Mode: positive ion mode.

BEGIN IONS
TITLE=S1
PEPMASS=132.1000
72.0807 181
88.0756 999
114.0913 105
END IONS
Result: Low-mass fragments fit 88.0756 C4H10NO+, 72.0807 C4H10N+. Eluted at 63.4 min.

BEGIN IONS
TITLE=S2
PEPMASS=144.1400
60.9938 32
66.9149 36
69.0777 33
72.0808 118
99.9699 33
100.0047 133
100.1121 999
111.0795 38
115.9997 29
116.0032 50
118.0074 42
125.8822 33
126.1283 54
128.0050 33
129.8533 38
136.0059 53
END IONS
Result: Low-mass fragments fit 126.1283 C8H16N+, 100.1121 C6H14N+, 72.0808 C4H10N+. Eluted at 68.7 min.

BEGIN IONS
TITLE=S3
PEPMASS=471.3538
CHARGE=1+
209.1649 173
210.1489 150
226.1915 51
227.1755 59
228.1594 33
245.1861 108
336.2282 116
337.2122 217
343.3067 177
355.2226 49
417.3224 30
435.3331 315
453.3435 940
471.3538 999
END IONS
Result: Likely NCCCCCCNC(=O)CCCCC(=O)NCCCCCCNC(=O)CCCCC(=O)O (C24H46N4O5, [M+H]+). Eluted at 31.1 min.
Peak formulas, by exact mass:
- 209.1649: C12H21N2O+
- 210.1489: C12H20NO2+
- 226.1915: C12H24N3O+
- 227.1755: C12H23N2O2+ from *C(=O)CCCCC(=O)NCCCCCCN
- 245.1861: C12H25N2O3+ from *NCCCCCCNC(=O)CCCCC(=O)O
- 336.2282: C20H32O4+•
- 343.3067: C18H39N4O2+ from *NCCCCCCNC(=O)CCCCC(=O)NCCCCCCN
- 355.2226: C18H31N2O5+ from *C(=O)CCCCC(=O)NCCCCCCNC(=O)CCCCC(=O)O
- 435.3331: C24H43N4O3+ loss of 2 H2O
- 453.3435: C24H45N4O4+ loss of H2O
- 471.3538: precursor
Chance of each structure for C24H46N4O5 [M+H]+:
- NCCCCCCNC(=O)CCCCC(=O)NCCCCCCNC(=O)CCCCC(=O)O, p=75%
- other, p=25%

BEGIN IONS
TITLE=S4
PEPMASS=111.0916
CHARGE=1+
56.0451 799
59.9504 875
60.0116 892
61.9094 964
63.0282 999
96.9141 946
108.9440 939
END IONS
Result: Tentative composition C6H11N2+. Much of the strong signal is not assigned to this ion. Eluted at 42.0 min.

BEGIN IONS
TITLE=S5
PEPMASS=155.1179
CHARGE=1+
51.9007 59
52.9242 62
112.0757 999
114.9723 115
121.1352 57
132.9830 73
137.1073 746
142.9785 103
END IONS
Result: Likely formula C8H14N2O ([M+H]+, ion C8H15N2O+). Eluted at 82.3 min.
Peak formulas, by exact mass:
- 112.0757: C6H10NO+ loss of C2H5N
- 137.1073: C8H13N2+ loss of H2O

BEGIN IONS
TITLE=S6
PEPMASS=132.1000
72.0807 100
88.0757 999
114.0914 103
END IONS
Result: Low-mass fragments fit 88.0757 C4H10NO+, 72.0807 C4H10N+. Eluted at 66.3 min.

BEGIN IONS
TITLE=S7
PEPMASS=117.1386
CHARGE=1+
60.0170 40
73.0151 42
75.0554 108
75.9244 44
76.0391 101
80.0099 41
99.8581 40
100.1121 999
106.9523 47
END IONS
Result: Likely formula C6H16N2 ([M+H]+, ion C6H17N2+). Class: Organonitrogen compounds. This scan alone may not settle the call. Eluted at 34.7 min.
Peak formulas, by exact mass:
- 100.1121: C6H14N+ loss of NH3
Chance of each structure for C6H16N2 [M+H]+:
- 1,6-Hexanediamine, NCCCCCCN, p=35%
- 2-ethylbutane-1,3-diamine, CCC(CN)C(C)N, p=5%
- N',N'-diethylethane-1,2-diamine, CCN(CC)CCN, p=4%
- other, p=56%

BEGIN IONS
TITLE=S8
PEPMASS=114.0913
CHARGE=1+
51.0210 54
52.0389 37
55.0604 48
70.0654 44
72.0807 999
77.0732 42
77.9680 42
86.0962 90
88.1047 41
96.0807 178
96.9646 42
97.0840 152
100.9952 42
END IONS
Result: Tentative composition C6H12NO+. The call may need more than this one scan. Eluted at 37.5 min.
Peak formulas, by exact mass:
- 70.0654: C4H8N+ loss of C2H4O
- 72.0807: C4H10N+ loss of C2H2O
- 86.0962: C5H12N+ loss of CO
- 96.0807: C6H10N+ loss of H2O

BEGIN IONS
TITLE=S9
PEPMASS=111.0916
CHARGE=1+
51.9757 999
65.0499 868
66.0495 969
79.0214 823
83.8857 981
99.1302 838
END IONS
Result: The ion is C6H11N2+. Much of the strong signal is not assigned to this ion. Eluted at 31.9 min.

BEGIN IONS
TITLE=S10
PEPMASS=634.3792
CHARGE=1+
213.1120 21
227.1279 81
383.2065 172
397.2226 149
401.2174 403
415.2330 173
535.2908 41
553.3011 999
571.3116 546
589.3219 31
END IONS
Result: Tentative composition C31H56NO12+. Eluted at 74.2 min.
Peak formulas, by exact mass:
- 227.1279: C12H19O4+
- 383.2065: C20H31O7+
- 397.2226: C21H33O7+
- 401.2174: C20H33O8+
- 415.2330: C21H35O8+
- 535.2908: C29H43O9+ loss of C2H13NO3
- 553.3011: C29H45O10+ loss of C2H11NO2
- 571.3116: C29H47O11+ loss of C2H9NO

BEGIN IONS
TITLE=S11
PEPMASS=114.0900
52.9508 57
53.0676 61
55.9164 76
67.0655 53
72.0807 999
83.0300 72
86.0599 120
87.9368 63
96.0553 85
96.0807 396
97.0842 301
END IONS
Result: Neutral losses: H2O to 96.0807, C2H4 to 86.0599, C2H2O to 72.0807. Low-mass fragments fit 96.0807 C6H10N+, 86.0599 C4H8NO+, 72.0807 C4H10N+. Eluted at 64.6 min.

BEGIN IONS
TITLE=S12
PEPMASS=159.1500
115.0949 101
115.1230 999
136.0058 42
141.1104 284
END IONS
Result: Likely formula C8H18N2O ([M+H]+, ion C8H19N2O+). Eluted at 81.3 min.
Peak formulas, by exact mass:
- 115.1230: C6H15N2+ loss of C2H4O

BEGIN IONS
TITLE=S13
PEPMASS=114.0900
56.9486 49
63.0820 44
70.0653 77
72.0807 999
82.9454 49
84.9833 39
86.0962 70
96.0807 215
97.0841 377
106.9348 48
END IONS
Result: Neutral losses: H2O to 96.0807, C2H2O to 72.0807. Low-mass fragments fit 96.0807 C6H10N+, 86.0962 C5H12N+, 72.0807 C4H10N+, 70.0653 C4H8N+. Eluted at 69.3 min.

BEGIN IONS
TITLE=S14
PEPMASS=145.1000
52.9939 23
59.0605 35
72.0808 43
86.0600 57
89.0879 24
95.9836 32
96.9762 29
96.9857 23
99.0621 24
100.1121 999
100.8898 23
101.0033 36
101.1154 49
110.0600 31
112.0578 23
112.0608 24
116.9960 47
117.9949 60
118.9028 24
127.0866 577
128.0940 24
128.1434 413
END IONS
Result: Not annotated. Eluted at 68.9 min.

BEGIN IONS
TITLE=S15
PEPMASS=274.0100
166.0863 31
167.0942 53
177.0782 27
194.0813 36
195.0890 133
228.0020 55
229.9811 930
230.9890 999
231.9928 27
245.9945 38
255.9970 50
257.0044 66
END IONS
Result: Formula candidates: C14H9ClNOS+ (score 0.11, explains 55%). Eluted at 13.9 min.

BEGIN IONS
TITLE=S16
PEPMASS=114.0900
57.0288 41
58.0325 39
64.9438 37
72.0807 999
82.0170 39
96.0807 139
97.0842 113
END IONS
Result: Neutral losses: H2O to 96.0807, C2H2O to 72.0807. Low-mass fragments fit 96.0807 C6H10N+, 72.0807 C4H10N+. Eluted at 45.3 min.

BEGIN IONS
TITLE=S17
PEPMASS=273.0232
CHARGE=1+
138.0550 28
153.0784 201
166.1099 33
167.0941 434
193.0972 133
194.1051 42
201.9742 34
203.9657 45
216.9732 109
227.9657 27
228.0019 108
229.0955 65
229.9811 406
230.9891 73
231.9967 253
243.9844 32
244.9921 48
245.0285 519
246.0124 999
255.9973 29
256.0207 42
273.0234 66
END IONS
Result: Neutral losses: HCN to 246.0124, CO to 245.0285, CH3NO to 228.0019. Formula candidates: C10H14BrN2O2+ (score 0.44, explains 96%). Eluted at 57.9 min.

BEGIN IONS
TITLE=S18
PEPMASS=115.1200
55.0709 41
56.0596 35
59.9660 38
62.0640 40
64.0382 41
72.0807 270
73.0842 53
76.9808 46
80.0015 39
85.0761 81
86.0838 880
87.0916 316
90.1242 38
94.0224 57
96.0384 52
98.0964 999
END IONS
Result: Unknown. Eluted at 68.8 min.

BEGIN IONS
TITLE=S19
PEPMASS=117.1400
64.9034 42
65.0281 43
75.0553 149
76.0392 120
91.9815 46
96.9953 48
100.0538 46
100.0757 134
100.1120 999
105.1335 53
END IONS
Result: Low-mass fragments fit 100.1120 C6H14N+. Eluted at 58.4 min.

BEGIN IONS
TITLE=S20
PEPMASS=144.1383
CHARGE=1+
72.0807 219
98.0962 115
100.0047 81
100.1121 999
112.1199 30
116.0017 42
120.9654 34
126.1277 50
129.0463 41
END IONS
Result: Likely formula C8H17NO ([M+H]+, ion C8H18NO+). Eluted at 60.1 min.
Peak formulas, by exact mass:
- 72.0807: C4H10N+ loss of C4H8O
- 98.0962: C6H12N+ loss of C2H6O
- 100.1121: C6H14N+ loss of C2H4O
- 126.1277: C8H16N+ loss of H2O
Chance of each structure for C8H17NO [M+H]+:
- 3-(diethylamino)butan-2-one, CCN(CC)C(C)C(C)=O, p=12%
- 2-ethenoxy-N,N-diethylethanamine, C=COCCN(CC)CC, p=3%
- other, p=85%

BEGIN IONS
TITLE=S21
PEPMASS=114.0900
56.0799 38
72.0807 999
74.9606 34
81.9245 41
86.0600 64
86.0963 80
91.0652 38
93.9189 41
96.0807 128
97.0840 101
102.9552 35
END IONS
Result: Neutral losses: H2O to 96.0807, C2H2O to 72.0807. Low-mass fragments fit 96.0807 C6H10N+, 86.0963 C5H12N+, 86.0600 C4H8NO+, 72.0807 C4H10N+. Eluted at 42.2 min.

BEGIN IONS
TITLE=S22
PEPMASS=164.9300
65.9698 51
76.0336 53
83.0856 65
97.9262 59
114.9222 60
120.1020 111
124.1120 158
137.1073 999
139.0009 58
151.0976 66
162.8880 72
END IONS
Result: No confident match or formula. Eluted at 79.8 min.

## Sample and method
Source given for the study: environmental samples
MS platform: LTQ Orbitrap Velos Pro
Study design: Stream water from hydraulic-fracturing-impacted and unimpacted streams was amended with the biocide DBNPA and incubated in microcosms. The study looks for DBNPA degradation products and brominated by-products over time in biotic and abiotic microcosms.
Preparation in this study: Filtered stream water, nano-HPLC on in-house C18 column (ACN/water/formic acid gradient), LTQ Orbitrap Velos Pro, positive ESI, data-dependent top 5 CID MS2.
Run details: treatment: DBNPA biocide; time: day 28; material: stream water; health: hydraulic fracturing impacted; microcosm type: abiotic; setting: Laurel stream
Project: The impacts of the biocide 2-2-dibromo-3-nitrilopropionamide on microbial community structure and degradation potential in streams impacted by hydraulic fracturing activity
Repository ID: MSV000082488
